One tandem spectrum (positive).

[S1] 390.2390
149.0228[100] C8H5O3+
289.1736[5]
373.2312[17]
-> Ion C21H32N3O4+, likely [M+H]+ of C21H31N3O4; structure open. This scan alone may not settle the call. (p = 0.89). tR 937 s.

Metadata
Sample origin: Sorghum bicolor
MS platform: Orbitrap Fusion
Preparation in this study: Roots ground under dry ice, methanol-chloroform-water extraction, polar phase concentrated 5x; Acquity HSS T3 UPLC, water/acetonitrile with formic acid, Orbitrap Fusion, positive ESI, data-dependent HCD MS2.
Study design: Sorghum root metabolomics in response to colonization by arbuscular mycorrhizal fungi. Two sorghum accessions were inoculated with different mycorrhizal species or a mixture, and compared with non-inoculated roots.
Strain: accession PI56
Material: root
Method: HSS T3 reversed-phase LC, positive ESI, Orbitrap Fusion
Project: Sorghum Root Metabolomics
Repository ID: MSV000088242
